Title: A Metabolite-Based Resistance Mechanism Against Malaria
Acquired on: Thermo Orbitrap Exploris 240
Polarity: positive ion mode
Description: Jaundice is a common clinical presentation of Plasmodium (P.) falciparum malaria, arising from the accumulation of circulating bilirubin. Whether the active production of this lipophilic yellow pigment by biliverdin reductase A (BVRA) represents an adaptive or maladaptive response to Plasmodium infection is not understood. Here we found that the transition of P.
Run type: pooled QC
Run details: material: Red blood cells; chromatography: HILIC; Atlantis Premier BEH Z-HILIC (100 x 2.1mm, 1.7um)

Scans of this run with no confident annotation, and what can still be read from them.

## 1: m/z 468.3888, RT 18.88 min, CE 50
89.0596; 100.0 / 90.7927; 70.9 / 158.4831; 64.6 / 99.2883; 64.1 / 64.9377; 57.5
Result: Best ion formula, uncertain: C24H54NO7+. This scan alone may not settle the call. Much of the strong signal is not assigned to this ion.

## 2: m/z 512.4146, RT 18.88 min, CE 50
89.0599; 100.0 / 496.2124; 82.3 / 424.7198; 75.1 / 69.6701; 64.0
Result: Best ion formula, uncertain: C26H58NO8+. Much of the strong signal is not assigned to this ion.

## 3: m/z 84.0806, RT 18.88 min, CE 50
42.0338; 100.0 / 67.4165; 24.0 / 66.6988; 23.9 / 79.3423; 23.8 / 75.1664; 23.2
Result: The ion is C5H10N+. This scan alone may not settle the call.
Fragment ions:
- 42.0338 C2H4N+ (loss of C3H6)

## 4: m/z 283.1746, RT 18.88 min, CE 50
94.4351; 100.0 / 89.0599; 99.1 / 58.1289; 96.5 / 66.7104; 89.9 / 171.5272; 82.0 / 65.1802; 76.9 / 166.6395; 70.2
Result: The ion is C12H27O7+. This scan alone may not settle the call. Much of the strong signal is not assigned to this ion.

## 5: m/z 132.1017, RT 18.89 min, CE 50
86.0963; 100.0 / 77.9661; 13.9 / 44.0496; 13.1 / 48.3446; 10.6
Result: C6H14NO2+; most likely C6H13NO2 as [M+H]+. No structure assigned.
Fragment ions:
- 44.0496 C2H6N+ (loss of C4H8O2)
- 86.0963 C5H12N+ (loss of CH2O2)
Ranked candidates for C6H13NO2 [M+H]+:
- Isoleucine, CCC(C)C(N)C(=O)O (0.30)
- Leucine, CC(C)CC(N)C(=O)O (0.03)
- other (0.67)

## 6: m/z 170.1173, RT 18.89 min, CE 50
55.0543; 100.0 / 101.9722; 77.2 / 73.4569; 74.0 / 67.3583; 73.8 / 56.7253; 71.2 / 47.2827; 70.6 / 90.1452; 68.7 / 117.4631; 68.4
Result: The ion is C9H16NO2+. This scan alone may not settle the call. Much of the strong signal is not assigned to this ion.

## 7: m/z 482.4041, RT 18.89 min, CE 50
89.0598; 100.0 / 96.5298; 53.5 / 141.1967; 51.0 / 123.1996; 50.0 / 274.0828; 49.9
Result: Best ion formula, uncertain: C25H56NO7+. This scan alone may not settle the call. Much of the strong signal is not assigned to this ion.

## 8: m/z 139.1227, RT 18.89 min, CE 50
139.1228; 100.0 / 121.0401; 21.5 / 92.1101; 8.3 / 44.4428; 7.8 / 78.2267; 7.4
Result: The ion is C8H15N2+. This scan alone may not settle the call.
